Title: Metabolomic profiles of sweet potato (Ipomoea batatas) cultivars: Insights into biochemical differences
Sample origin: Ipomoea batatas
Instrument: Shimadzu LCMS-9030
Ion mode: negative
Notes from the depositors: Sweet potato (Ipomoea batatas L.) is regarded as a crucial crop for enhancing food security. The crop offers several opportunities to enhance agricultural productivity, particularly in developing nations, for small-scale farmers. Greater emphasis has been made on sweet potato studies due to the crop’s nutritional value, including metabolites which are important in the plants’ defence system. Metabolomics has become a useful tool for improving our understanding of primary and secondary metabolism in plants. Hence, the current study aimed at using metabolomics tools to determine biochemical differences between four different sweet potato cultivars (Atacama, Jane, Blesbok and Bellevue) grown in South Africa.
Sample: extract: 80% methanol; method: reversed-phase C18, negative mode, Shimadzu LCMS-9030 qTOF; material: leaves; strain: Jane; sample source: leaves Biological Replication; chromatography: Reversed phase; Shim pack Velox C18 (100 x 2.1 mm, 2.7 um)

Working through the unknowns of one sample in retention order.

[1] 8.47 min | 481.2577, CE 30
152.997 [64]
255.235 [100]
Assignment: Composition C22H42O9P-; not identified further. A better scan would help confirm this.

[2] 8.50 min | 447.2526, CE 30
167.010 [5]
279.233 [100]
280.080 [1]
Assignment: Best ion formula, uncertain: C22H40O7P-. Likely class: Glycerophospholipids.
Chance of each structure for C22H41O7P [M-H]-: 41% CCCCCC=CCC=CCCCCCCCC(=O)OCC(O)COP(=O)(O)OC; 59% other
Assigned peaks: 279.233 C18H31O2-

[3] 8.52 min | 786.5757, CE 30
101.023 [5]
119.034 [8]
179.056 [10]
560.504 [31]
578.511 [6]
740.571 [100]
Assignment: Composition C43H80NO11-; not identified further. This ion alone may not settle the call.

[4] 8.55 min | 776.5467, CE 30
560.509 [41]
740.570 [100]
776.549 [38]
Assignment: Best ion formula, uncertain: C42H79ClNO9-.

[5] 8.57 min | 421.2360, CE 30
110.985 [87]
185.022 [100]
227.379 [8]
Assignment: C20H38O7P-; most likely C20H39O7P as [M-H]-. No structure assigned. Likely class: Glycerophospholipids.
Chance of each structure for C20H39O7P [M-H]-: 14% CCCCCCC=CCCCCCCCC(=O)OCC(O)COP(=O)(O)OC (in silico); 86% other
Assigned peaks: 110.985 CH4O4P-; 185.022 C4H10O6P-

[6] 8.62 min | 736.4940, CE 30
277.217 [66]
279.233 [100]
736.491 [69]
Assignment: C41H71NO8P-; most likely C41H72NO8P as [M-H]-. No structure assigned.
Assigned peaks: 277.217 C18H29O2-; 279.233 C18H31O2-; 736.491 C41H71NO8P- (precursor)

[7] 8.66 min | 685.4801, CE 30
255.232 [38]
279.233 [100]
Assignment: C38H70O8P-; most likely C38H71O8P as [M-H]-. No structure assigned. Likely class: Glycerophospholipids.
Chance of each structure for C38H71O8P [M-H]-: 30% CCCCCC=CCC=CCCCCCCCC(=O)OC(COC(=O)CCCCCCCCCCCCCCC)COP(=O)(O)OC; 4% CCCCCC=CCC=CCCCCCCCC(=O)OCC(COP(=O)(O)OC)OC(=O)CCCCCCCCCCCCCCC (in silico); 66% other
Assigned peaks: 255.232 C16H31O2-; 279.233 C18H31O2-

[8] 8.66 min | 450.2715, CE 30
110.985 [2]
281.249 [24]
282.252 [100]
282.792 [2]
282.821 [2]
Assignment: Composition C22H42O7P-; not identified further. The selected precursor is its M+1 isotope peak.

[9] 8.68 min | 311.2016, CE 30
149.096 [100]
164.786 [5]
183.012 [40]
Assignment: C21H27O2-; most likely C21H28O2 as [M-H]-. No structure assigned. Likely class: Benzene and substituted derivatives.
Chance of each structure for C21H28O2 [M-H]-: 10% 2-[(3,5-diethyl-2-hydroxyphenyl)methyl]-4,6-diethylphenol, CCc1cc(CC)c(O)c(Cc2cc(CC)cc(CC)c2O)c1; 7% Cc1cc(Cc2cc(C)c(C(C)C)cc2O)c(O)cc1C(C)C; 6% 2-tert-butyl-6-[(3-tert-butyl-2-hydroxyphenyl)methyl]phenol, CC(C)(C)c1cccc(Cc2cccc(C(C)(C)C)c2O)c1O; 6% 4-tert-butyl-2-[(5-tert-butyl-2-hydroxyphenyl)methyl]phenol, CC(C)(C)c1ccc(O)c(Cc2cc(C(C)(C)C)ccc2O)c1; 71% other
Assigned peaks: 149.096 C10H13O-

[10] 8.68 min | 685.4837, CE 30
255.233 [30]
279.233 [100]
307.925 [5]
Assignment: [M-H]- of C38H71O8P; probably CCCCCC=CCC=CCCCCCCCC(=O)OC(COC(=O)CCCCCCCCCCCCCCC)COP(=O)(O)OC or a near isomer.
Chance of each structure for C38H71O8P [M-H]-: 40% CCCCCC=CCC=CCCCCCCCC(=O)OC(COC(=O)CCCCCCCCCCCCCCC)COP(=O)(O)OC; 60% other
Assigned peaks: 255.233 C16H31O2-; 279.233 C18H31O2-

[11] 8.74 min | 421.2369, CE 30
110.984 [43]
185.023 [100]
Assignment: Best ion formula, uncertain: C20H38O7P-. A better scan would help confirm this.

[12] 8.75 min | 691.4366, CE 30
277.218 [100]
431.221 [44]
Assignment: Composition C39H64O8P-; not identified further. A better scan would help confirm this.
Assigned peaks: 277.218 C18H29O2-; 431.221 C21H36O7P-

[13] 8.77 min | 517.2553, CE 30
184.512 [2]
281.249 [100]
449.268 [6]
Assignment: C23H43NaO9P-; most likely C22H43O7P as [M-H+HCOONa]-. No structure assigned. This ion alone may not settle the call.
Assigned peaks: 281.249 C18H33O2-; 449.268 C22H42O7P- (CHNaO2 lost)

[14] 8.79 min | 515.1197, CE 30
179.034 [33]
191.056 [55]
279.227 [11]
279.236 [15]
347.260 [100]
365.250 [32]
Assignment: Composition C25H23O12-; not identified further. The spectrum may be mixed.

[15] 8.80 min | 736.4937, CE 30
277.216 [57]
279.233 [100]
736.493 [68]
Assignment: C41H71NO8P-; most likely C41H72NO8P as [M-H]-. No structure assigned.
Assigned peaks: 277.216 C18H29O2-; 279.233 C18H31O2-; 736.493 C41H71NO8P- (precursor)

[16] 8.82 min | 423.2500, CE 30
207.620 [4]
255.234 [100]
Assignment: Composition C20H40O7P-; not identified further. A better scan would help confirm this.

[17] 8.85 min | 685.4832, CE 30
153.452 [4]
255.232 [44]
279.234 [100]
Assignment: C38H70O8P-; most likely C38H71O8P as [M-H]-. No structure assigned.
Chance of each structure for C38H71O8P [M-H]-: 30% CCCCCC=CCC=CCCCCCCCC(=O)OC(COC(=O)CCCCCCCCCCCCCCC)COP(=O)(O)OC; 4% CCCCCC=CCC=CCCCCCCCC(=O)OCC(COP(=O)(O)OC)OC(=O)CCCCCCCCCCCCCCC (in silico); 66% other
Assigned peaks: 255.232 C16H31O2-; 279.234 C18H31O2-

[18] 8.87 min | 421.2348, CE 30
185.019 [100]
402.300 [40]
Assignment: Best ion formula, uncertain: C20H38O7P-. A better scan would help confirm this. Much of the strong signal is not assigned to this ion.

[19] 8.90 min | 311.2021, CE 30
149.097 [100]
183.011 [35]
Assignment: C21H27O2-; most likely C21H28O2 as [M-H]-. No structure assigned. Likely class: Benzene and substituted derivatives.
Chance of each structure for C21H28O2 [M-H]-: 10% 2-[(3,5-diethyl-2-hydroxyphenyl)methyl]-4,6-diethylphenol, CCc1cc(CC)c(O)c(Cc2cc(CC)cc(CC)c2O)c1; 7% Cc1cc(Cc2cc(C)c(C(C)C)cc2O)c(O)cc1C(C)C; 6% 2-tert-butyl-6-[(3-tert-butyl-2-hydroxyphenyl)methyl]phenol, CC(C)(C)c1cccc(Cc2cccc(C(C)(C)C)c2O)c1O; 6% 4-tert-butyl-2-[(5-tert-butyl-2-hydroxyphenyl)methyl]phenol, CC(C)(C)c1ccc(O)c(Cc2cc(C(C)(C)C)ccc2O)c1; 71% other
Assigned peaks: 149.097 C10H13O-

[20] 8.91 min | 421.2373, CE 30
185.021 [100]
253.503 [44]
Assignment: C20H38O7P-; most likely C20H39O7P as [M-H]-. No structure assigned. A better scan would help confirm this.
Chance of each structure for C20H39O7P [M-H]-: 10% CCCCCCC=CCCCCCCCC(=O)OCC(O)COP(=O)(O)OC (in silico); 90% other
Assigned peaks: 185.021 C4H10O6P-

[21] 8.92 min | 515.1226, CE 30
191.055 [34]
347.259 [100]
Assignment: Composition C25H23O12-; not identified further. Much of the strong signal is not assigned to this ion. The spectrum may be mixed.

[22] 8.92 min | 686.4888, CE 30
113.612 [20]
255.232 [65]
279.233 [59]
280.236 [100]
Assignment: Composition C38H70O8P-; not identified further. The selected precursor is its M+1 isotope peak.
